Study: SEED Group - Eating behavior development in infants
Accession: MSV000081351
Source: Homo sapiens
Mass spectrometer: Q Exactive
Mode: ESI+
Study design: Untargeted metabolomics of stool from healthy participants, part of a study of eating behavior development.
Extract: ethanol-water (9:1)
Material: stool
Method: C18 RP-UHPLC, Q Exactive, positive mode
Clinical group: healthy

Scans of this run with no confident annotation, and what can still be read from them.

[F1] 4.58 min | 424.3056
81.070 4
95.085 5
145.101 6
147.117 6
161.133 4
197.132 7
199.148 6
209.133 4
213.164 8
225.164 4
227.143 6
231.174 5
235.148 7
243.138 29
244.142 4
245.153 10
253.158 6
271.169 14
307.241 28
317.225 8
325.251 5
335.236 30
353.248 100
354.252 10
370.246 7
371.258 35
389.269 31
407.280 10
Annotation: [M+NH4]+ of C24H38O5; best candidate, uncertain: 3-alpha-7-beta-12-keto, CC(CCC(=O)O)C1CCC2C3C(O)CC4CC(O)CCC4(C)C3CC(=O)C12C. Class: Steroids and steroid derivatives. Confidence 0.56.
Peak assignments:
407.280 = C24H39O5+ (NH3 lost)
389.269 = C24H37O4+ (H2O + NH3 lost)
371.258 = C24H35O3+ (2 H2O + NH3 lost)
353.248 = C24H33O2+ (H9NO3 lost)
335.236 = C24H31O+ (H11NO4 lost)
325.251 = C23H33O+ (CH9NO4 lost)
307.241 = C23H31+
231.174 = C16H23O+
227.143 = C16H19O+
225.164 = C17H21+
213.164 = C16H21+
209.133 = C16H17+
199.148 = C15H19+
197.132 = C15H17+
161.133 = C12H17+
147.117 = C11H15+
145.101 = C11H13+
95.085 = C7H11+
81.070 = C6H9+
Ranked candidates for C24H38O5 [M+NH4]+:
3-alpha-7-beta-12-keto, CC(CCC(=O)O)C1CCC2C3C(O)CC4CC(O)CCC4(C)C3CC(=O)C12C: 56%
something else: 44%

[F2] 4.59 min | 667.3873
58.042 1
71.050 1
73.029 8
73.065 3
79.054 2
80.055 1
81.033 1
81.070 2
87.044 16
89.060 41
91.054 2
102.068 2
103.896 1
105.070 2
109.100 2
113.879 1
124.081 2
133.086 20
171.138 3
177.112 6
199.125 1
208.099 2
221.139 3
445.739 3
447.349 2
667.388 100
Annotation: [M+Na]+ of C30H60O14; best candidate, uncertain: CCCCCC(=O)OCCOCCOCCOCCOCCOCCOCCOCCOCCOCCOCCOCCO. Class: Fatty Acyls. Another ion of the same compound would help confirm this. Confidence 0.70.
Peak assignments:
667.388 = C30H60NaO14+ precursor
221.139 = C10H21O5+
177.112 = C8H17O4+
171.138 = C10H19O2+
105.070 = C8H9+
91.054 = C7H7+
89.060 = C4H9O2+
87.044 = C4H7O2+
81.070 = C6H9+
79.054 = C6H7+
73.065 = C4H9O+
73.029 = C3H5O2+

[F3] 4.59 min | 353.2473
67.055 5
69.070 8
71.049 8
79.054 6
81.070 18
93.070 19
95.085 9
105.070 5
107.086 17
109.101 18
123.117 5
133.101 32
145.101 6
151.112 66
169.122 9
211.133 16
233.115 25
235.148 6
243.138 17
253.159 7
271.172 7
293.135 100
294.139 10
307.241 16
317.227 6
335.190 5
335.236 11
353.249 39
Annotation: The ion is C24H33O2+. A better scan would help confirm this. Confidence 0.97.
Peak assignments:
353.249 = C24H33O2+ precursor
335.236 = C24H31O+ (H2O lost)
317.227 = C24H29+ (2 H2O lost)
307.241 = C23H31+ (CH2O2 lost)
253.159 = C18H21O+
243.138 = C16H19O2+
235.148 = C18H19+
169.122 = C10H17O2+
151.112 = C10H15O+
145.101 = C11H13+
123.117 = C9H15+
109.101 = C8H13+
107.086 = C8H11+
105.070 = C8H9+
95.085 = C7H11+
93.070 = C7H9+
81.070 = C6H9+
79.054 = C6H7+
71.049 = C4H7O+
69.070 = C5H9+
67.055 = C5H7+

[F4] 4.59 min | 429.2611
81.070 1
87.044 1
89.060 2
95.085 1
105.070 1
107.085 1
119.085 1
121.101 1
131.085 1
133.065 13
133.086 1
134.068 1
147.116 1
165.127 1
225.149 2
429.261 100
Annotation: Best ion formula, uncertain: C24H38NaO5+. Confidence 0.51.
Peak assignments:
429.261 = C24H38NaO5+ precursor
225.149 = C13H21O3+
165.127 = C11H17O+
147.116 = C11H15+
133.065 = C9H9O+
131.085 = C10H11+
121.101 = C9H13+
119.085 = C9H11+
107.085 = C8H11+
105.070 = C8H9+
95.085 = C7H11+
87.044 = C4H7O2+
81.070 = C6H9+

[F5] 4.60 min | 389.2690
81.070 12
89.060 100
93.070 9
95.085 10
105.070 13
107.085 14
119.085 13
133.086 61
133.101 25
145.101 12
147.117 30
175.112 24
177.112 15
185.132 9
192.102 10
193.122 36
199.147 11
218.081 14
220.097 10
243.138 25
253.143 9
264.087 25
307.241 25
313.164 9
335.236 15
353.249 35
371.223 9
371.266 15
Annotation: Ion C24H37O4+, likely [M+H]+ of C24H36O4; structure open. Class: Steroids and steroid derivatives. Confidence 0.71.
Peak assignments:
353.249 = C24H33O2+ (2 H2O lost)
335.236 = C24H31O+ (3 H2O lost)
307.241 = C23H31+ (CH6O4 lost)
253.143 = C14H21O4+
243.138 = C16H19O2+
199.147 = C15H19+
193.122 = C12H17O2+
185.132 = C14H17+
175.112 = C12H15O+
147.117 = C11H15+
145.101 = C11H13+
119.085 = C9H11+
107.085 = C8H11+
105.070 = C8H9+
95.085 = C7H11+
93.070 = C7H9+
81.070 = C6H9+

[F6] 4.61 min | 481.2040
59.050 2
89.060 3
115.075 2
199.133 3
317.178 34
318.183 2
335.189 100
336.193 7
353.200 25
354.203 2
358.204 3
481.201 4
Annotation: The ion is C22H34NaO10+. A better scan would help confirm this.

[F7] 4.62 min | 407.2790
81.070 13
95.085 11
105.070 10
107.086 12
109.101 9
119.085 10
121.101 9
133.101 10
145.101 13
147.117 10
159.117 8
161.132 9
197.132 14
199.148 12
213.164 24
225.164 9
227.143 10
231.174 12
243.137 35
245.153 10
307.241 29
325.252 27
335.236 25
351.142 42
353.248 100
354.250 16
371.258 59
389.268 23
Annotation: [M+H]+ of C24H38O5, probably 3-alpha-7-beta-12-keto, CC(CCC(=O)O)C1CCC2C3C(O)CC4CC(O)CCC4(C)C3CC(=O)C12C. Class: Steroids and steroid derivatives. Confidence 0.73.
Peak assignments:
389.268 = C24H37O4+ (H2O lost)
371.258 = C24H35O3+ (2 H2O lost)
353.248 = C24H33O2+ (3 H2O lost)
335.236 = C24H31O+ (H8O4 lost)
325.252 = C23H33O+ (CH6O4 lost)
307.241 = C23H31+
245.153 = C16H21O2+
231.174 = C16H23O+
213.164 = C16H21+
199.148 = C15H19+
197.132 = C15H17+
161.132 = C12H17+
159.117 = C12H15+
147.117 = C11H15+
145.101 = C11H13+
121.101 = C9H13+
119.085 = C9H11+
109.101 = C8H13+
107.086 = C8H11+
105.070 = C8H9+
95.085 = C7H11+
81.070 = C6H9+
Ranked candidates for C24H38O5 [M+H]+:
3-alpha-7-beta-12-keto, CC(CCC(=O)O)C1CCC2C3C(O)CC4CC(O)CCC4(C)C3CC(=O)C12C: 73%
something else: 27%

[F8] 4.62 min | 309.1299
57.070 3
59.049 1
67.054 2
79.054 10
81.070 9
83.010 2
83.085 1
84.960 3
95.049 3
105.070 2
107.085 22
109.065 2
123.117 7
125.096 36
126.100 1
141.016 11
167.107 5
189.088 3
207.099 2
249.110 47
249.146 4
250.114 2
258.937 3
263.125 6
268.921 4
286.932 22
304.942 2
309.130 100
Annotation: Ion C14H22NaO6+, likely [M+Na]+ of C14H22O6; structure open. A better scan would help confirm this. Confidence 0.73.
Peak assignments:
309.130 = C14H22NaO6+ precursor
263.125 = C13H20NaO4+ (CH2O2 lost)
249.110 = C12H18NaO4+ (C2H4O2 lost)
207.099 = C10H16NaO3+
189.088 = C10H14NaO2+
167.107 = C10H15O2+
141.016 = C4H6NaO4+
125.096 = C8H13O+
123.117 = C9H15+
109.065 = C7H9O+
107.085 = C8H11+
105.070 = C8H9+
95.049 = C6H7O+
83.010 = C2H4NaO2+
81.070 = C6H9+
79.054 = C6H7+
67.054 = C5H7+
57.070 = C4H9+
